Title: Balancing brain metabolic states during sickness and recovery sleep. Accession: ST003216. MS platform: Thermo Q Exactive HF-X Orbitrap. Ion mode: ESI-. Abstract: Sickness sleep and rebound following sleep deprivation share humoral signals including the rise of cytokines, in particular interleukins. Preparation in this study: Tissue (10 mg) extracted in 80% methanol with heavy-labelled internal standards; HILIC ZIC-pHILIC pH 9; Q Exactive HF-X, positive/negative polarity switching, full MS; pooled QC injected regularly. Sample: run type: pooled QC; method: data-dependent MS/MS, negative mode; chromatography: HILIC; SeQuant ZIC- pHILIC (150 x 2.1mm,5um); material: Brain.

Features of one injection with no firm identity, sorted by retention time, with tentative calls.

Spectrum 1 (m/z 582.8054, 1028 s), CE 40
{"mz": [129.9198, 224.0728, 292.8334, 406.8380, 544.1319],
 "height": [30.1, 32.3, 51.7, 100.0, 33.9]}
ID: Reads as inorganic or metal-containing ion. Estimated probability 0.65.

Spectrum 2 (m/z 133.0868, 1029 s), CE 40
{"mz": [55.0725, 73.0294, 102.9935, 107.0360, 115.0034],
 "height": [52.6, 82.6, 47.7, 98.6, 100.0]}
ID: C6H13O3-; most likely C6H14O3 as [M-H]-. No structure assigned. Some main peaks are unassigned, so the spectrum may be mixed.

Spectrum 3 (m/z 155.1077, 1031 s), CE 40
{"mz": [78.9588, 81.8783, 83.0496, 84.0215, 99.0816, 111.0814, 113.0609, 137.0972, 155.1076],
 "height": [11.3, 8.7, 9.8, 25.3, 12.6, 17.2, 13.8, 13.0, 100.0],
 "label": ["", "", "C5H7O- loss of C4H8O", "", "C6H11O- loss of C3H4O", "C7H11O- loss of C2H4O", "C6H9O2- loss of C3H6", "C9H13O- loss of H2O", "C9H15O2- precursor"]}
ID: [M-H]- of C9H16O2; a weak lead is 4-Hydroxynonenal, CCCCCC(O)C=CC=O or something close to it. Estimated probability 0.57.
Chance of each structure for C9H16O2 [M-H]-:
4-Hydroxynonenal, CCCCCC(O)C=CC=O: 30%
other: 70%

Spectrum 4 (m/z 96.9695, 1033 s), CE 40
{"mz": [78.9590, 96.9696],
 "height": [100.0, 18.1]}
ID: Reads as inorganic or metal-containing ion. Estimated probability 0.65.

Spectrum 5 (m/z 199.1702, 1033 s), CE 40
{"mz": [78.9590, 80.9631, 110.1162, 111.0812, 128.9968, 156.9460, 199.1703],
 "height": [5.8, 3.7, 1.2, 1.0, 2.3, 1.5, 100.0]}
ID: Ion formula C12H23O2-; adduct and structure open.

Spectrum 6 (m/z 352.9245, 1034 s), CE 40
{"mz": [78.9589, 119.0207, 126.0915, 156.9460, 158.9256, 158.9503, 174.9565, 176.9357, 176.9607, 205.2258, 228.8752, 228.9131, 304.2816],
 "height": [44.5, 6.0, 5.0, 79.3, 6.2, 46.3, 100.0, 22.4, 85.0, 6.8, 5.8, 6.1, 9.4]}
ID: Reads as inorganic or metal-containing ion. Estimated probability 0.80.

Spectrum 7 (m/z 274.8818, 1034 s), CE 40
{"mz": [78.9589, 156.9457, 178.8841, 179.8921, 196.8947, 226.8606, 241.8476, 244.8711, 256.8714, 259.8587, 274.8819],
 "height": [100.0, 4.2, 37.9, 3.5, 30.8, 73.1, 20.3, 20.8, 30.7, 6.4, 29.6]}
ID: Reads as inorganic or metal-containing ion. Estimated probability 0.80.

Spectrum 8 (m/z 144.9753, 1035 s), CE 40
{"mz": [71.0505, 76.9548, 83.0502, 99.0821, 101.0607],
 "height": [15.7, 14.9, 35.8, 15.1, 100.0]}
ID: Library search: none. No confident formula. The spectrum may be mixed.
